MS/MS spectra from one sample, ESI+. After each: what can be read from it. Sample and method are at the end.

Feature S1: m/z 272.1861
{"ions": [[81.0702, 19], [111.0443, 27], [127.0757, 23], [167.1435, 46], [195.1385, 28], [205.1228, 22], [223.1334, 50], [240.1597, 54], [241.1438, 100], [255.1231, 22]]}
Small ions: 167.1435 C11H19O+, 127.0757 C7H11O2+, 111.0443 C6H7O2+, 81.0702 C6H9+. Formula: undetermined. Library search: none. Observed at 398 s.

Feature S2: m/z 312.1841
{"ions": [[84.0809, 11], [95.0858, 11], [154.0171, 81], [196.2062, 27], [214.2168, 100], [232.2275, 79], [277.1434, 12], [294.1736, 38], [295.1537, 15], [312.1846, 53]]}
Small ions: 95.0858 C7H11+, 84.0809 C5H10N+. Formula: undetermined. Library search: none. Observed at 443 s.

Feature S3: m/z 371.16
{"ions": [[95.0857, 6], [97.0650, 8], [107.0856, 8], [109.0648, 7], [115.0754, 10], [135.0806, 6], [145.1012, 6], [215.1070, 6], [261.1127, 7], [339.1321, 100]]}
Small ions: 145.1012 C11H13+, 135.0806 C9H11O+, 115.0754 C6H11O2+, 109.0648 C7H9O+, 107.0856 C8H11+, 97.0650 C6H9O+, 95.0857 C7H11+. Formula: undetermined. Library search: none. Observed at 421 s.

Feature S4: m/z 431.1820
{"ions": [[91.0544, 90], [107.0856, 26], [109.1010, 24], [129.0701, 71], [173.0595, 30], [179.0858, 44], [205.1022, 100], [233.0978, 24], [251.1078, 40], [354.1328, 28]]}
Small ions: 129.0701 C10H9+, 109.1010 C8H13+, 107.0856 C8H11+, 91.0544 C7H7+. Possible markers: 91.0544 (benzyl or tropylium). Formula: undetermined. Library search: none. Observed at 480 s.

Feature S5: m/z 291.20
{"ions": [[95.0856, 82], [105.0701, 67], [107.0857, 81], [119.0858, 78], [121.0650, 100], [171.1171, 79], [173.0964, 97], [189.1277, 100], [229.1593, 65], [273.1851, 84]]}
C14H28NO5+; most likely C14H24O5 as [M+NH4]+. No structure assigned. The selected precursor is its M+1 isotope peak. Estimated probability 0.81. Observed at 552 s.

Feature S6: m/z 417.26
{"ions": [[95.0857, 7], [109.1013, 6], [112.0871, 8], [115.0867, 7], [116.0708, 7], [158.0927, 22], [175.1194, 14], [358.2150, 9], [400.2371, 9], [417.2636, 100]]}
Small ions: 158.0927 C6H12N3O2+, 116.0708 C5H10NO2+, 115.0867 C5H11N2O+, 112.0871 C5H10N3+, 109.1013 C8H13+, 95.0857 C7H11+. Formula: undetermined. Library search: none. Observed at 526 s.

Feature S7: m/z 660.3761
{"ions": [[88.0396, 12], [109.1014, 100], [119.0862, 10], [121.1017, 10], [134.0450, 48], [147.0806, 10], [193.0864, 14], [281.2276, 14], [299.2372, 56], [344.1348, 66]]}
Small ions: 121.1017 C9H13+, 119.0862 C9H11+, 109.1014 C8H13+, 88.0396 C3H6NO2+. Formula: undetermined. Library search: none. Observed at 476 s.

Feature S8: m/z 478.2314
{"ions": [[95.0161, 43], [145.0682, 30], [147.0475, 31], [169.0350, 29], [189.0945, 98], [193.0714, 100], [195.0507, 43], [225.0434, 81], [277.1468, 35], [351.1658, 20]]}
Formula: undetermined. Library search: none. Observed at 445 s.

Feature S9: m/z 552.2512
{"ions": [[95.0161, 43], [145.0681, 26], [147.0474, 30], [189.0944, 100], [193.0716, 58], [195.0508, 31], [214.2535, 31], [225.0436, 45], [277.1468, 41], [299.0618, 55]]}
Formula: undetermined. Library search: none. Observed at 554 s.

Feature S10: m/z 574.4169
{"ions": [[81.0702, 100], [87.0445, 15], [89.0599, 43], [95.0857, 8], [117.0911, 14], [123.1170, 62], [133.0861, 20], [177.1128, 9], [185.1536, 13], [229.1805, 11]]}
Small ions: 133.0861 C6H13O3+, 123.1170 C9H15+, 117.0911 C6H13O2+, 95.0857 C7H11+, 89.0599 C4H9O2+, 87.0445 C4H7O2+, 81.0702 C6H9+. Possible markers: 133.0861 (polyethylene glycol unit), 89.0599 (polyethylene glycol unit). Formula: undetermined. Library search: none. Observed at 520 s.

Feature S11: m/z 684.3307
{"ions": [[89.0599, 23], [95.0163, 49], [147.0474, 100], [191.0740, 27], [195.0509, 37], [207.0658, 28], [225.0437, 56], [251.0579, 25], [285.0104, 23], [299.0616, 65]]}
Small ions: 89.0599 C4H9O2+. Possible markers: 89.0599 (polyethylene glycol unit). Formula: undetermined. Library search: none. Observed at 555 s.

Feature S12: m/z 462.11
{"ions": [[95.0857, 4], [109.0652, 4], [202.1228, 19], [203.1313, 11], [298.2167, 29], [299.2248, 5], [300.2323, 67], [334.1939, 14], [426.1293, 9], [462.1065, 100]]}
Small ions: 109.0652 C7H9O+, 95.0857 C7H11+. Formula: undetermined. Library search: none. Observed at 487 s.

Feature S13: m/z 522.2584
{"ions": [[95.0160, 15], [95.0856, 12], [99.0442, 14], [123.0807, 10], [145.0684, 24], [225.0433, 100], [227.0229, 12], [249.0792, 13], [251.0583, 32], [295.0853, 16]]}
Small ions: 123.0807 C8H11O+, 99.0442 C5H7O2+, 95.0856 C7H11+. Formula: undetermined. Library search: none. Observed at 460 s.

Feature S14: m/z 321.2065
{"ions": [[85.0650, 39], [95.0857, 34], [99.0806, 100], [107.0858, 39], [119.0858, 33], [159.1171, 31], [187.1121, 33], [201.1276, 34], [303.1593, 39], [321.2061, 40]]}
Small ions: 159.1171 C12H15+, 119.0858 C9H11+, 107.0858 C8H11+, 99.0806 C6H11O+, 95.0857 C7H11+, 85.0650 C5H9O+. Formula: undetermined. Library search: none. Observed at 496 s.

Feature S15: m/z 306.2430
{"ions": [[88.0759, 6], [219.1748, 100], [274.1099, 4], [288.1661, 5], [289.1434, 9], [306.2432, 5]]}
Small ions: 88.0759 C4H10NO+. Formula: undetermined. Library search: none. Observed at 440 s.

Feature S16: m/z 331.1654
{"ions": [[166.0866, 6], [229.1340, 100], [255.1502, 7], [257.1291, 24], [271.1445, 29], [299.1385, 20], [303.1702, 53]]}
Small ions: 166.0866 C9H12NO2+. Formula: undetermined. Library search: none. Observed at 522 s.

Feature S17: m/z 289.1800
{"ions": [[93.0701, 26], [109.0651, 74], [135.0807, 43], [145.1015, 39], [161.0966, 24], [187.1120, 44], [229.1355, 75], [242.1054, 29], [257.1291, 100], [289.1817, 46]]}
Small ions: 145.1015 C11H13+, 135.0807 C9H11O+, 109.0651 C7H9O+, 93.0701 C7H9+. Formula: undetermined. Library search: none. Observed at 410 s.

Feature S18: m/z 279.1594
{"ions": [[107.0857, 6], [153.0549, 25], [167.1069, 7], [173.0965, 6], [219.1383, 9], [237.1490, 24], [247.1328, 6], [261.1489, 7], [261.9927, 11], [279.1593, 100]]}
Small ions: 167.1069 C10H15O2+, 153.0549 C8H9O3+, 107.0857 C8H11+. Formula: undetermined. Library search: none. Observed at 403 s.

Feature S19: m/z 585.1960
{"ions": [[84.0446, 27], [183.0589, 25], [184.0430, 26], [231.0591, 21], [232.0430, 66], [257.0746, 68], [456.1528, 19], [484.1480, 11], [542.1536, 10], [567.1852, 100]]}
Small ions: 84.0446 C4H6NO+. Possible markers: 84.0446 (glutamate or glutamine fragment). Formula: undetermined. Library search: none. Observed at 415 s.

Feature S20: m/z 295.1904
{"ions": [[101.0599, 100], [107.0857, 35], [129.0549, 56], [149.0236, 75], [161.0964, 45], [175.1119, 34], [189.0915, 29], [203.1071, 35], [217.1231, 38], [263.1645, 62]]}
Small ions: 129.0549 C6H9O3+, 107.0857 C8H11+, 101.0599 C5H9O2+. Formula: undetermined. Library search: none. Observed at 447 s.

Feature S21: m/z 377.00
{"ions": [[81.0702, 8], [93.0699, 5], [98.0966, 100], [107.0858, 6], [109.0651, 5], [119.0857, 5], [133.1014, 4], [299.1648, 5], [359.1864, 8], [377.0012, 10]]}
Small ions: 107.0858 C8H11+, 98.0966 C6H12N+, 81.0702 C6H9+. Formula: undetermined. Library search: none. Observed at 478 s.

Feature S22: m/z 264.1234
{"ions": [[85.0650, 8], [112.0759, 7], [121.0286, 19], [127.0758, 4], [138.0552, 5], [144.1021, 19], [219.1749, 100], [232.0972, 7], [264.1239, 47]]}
Small ions: 144.1021 C7H14NO2+, 112.0759 C6H10NO+, 85.0650 C5H9O+. Formula: undetermined. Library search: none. Observed at 478 s.

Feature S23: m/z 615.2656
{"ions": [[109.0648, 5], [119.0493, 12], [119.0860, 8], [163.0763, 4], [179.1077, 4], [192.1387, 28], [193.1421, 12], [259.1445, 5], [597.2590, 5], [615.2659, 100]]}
Small ions: 119.0860 C9H11+, 109.0648 C7H9O+. Formula: undetermined. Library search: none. Observed at 467 s.

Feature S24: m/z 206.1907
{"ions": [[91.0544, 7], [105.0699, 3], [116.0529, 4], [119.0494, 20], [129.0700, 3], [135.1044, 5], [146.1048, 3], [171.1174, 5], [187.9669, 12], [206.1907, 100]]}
Small ions: 105.0699 C8H9+, 91.0544 C7H7+. Possible markers: 91.0544 (benzyl or tropylium). Formula: undetermined. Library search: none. Observed at 502 s.

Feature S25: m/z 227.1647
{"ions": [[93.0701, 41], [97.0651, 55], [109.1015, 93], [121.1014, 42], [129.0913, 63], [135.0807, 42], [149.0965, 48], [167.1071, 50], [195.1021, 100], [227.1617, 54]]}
Small ions: 167.1071 C10H15O2+, 129.0913 C7H13O2+, 121.1014 C9H13+, 109.1015 C8H13+, 97.0651 C6H9O+, 93.0701 C7H9+. Formula: undetermined. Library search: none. Observed at 403 s.

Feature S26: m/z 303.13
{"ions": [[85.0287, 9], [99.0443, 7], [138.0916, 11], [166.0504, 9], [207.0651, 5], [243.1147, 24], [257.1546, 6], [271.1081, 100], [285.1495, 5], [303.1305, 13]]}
Small ions: 138.0916 C8H12NO+, 99.0443 C5H7O2+, 85.0287 C4H5O2+. Formula: undetermined. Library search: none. Observed at 409 s.

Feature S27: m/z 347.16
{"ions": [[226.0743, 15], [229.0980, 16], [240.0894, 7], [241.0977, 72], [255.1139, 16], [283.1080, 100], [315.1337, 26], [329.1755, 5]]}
Formula: undetermined. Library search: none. Observed at 414 s.

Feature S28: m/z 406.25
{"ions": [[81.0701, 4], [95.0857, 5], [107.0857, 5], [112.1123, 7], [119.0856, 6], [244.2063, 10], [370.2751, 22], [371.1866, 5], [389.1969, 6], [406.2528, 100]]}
Small ions: 119.0856 C9H11+, 112.1123 C7H14N+, 107.0857 C8H11+, 95.0857 C7H11+, 81.0701 C6H9+. Formula: undetermined. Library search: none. Observed at 514 s.

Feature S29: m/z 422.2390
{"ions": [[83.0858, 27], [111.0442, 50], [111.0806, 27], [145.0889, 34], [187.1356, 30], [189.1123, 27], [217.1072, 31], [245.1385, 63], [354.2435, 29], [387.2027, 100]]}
Small ions: 111.0806 C7H11O+, 111.0442 C6H7O2+, 83.0858 C6H11+. Formula: undetermined. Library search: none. Observed at 519 s.

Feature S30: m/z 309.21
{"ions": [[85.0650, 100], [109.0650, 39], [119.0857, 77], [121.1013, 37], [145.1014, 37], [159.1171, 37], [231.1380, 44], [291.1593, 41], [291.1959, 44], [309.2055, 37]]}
Small ions: 159.1171 C12H15+, 145.1014 C11H13+, 121.1013 C9H13+, 119.0857 C9H11+, 109.0650 C7H9O+, 85.0650 C5H9O+. Formula: undetermined. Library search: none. Observed at 420 s.

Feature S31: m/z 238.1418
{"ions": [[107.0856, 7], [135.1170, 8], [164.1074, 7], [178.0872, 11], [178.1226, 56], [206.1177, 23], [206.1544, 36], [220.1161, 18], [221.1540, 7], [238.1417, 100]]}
Small ions: 164.1074 C10H14NO+. Formula: undetermined. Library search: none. Observed at 416 s.

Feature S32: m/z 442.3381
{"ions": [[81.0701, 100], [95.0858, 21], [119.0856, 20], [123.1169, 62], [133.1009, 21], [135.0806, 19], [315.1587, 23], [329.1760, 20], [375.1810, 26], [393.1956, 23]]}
Small ions: 135.0806 C9H11O+, 133.1009 C10H13+, 123.1169 C9H15+, 119.0856 C9H11+, 95.0858 C7H11+, 81.0701 C6H9+. Formula: undetermined. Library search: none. Observed at 511 s.

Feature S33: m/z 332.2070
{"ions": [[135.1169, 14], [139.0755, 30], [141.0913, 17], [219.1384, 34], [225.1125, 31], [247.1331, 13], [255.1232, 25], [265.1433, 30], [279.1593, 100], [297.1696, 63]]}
Small ions: 141.0913 C8H13O2+, 139.0755 C8H11O2+, 135.1169 C10H15+. Formula: undetermined. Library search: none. Observed at 436 s.

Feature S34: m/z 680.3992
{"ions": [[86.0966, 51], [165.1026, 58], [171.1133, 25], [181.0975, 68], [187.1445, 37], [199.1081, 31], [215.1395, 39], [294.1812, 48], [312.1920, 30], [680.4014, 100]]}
Small ions: 171.1133 C8H15N2O2+, 165.1026 C9H13N2O+, 86.0966 C5H12N+. Possible markers: 86.0966 (leucine or isoleucine immonium). Formula: undetermined. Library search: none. Observed at 434 s.

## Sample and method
Source given for the study: environmental samples
Mass spectrometer: Q Exactive
Material: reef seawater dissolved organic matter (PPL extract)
Setting: coral reef, Moorea
Extract: solid-phase extraction (PPL)
Project: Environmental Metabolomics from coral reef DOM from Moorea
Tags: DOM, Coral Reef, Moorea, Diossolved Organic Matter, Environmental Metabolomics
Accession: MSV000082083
